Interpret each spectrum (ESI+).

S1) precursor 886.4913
151.0730 (12, C7H12NaO2+), 196.0581 (49, C7H11NNaO4+), 205.1205 (9, C11H18NaO2+), 214.0693 (9, C7H13NNaO5+), 273.1464 (15, C15H22NaO3+), 274.1502 (11), 378.1886 (97, C18H29NNaO6+), 379.1924 (66), 380.1942 (30), 396.2000 (25, C18H31NNaO7+), 499.2668 (45, C27H40NaO7+), 500.2696 (69, C21H42NO12+), 501.2763 (100), 515.2971 (42)
Interpretation: Best ion formula, uncertain: C46H73NNaO14+. Estimated probability 0.70. Retention time: 13.4 min.
Ranked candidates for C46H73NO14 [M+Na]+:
CC=CC1OC(O)(C(C)C(O)C(C)C2OC(=O)C(OC)=CC(C)=CC(C)C(O)C(CC)C(=O)C(C)CC(C)=CC=CC2OC)CC(OC2CC(O)C(OC(N)=O)C(C)O2)C1C (in silico): 0.15
something else: 0.85

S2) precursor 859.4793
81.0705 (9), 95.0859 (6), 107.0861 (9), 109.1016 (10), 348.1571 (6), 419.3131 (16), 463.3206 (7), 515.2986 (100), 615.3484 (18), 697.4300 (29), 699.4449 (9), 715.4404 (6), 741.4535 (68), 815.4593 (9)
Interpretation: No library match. No confident formula. Fragments with one fitting formula: 109.1016 C8H13+, 107.0861 C8H11+, 95.0859 C7H11+, 81.0705 C6H9+. Retention time: 13.4 min.

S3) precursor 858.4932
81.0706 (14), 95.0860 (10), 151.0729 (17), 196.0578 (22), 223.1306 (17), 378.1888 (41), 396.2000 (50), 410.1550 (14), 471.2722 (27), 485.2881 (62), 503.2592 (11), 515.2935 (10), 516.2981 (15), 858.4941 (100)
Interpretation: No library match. No confident formula. Fragments with one fitting formula: 95.0860 C7H11+. Retention time: 13.4 min.

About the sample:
Source: Streptomyces scabies
Instrument: Q Exactive
Study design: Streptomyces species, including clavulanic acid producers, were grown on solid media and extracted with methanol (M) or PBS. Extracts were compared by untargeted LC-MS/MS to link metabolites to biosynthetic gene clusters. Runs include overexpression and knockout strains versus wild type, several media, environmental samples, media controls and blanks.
Medium: OBA
Extract: methanol
Genotype: wild type
Data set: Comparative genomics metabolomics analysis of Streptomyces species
Keywords: Clavulanic acid, Streptomyces, Microbial metabolomics
MassIVE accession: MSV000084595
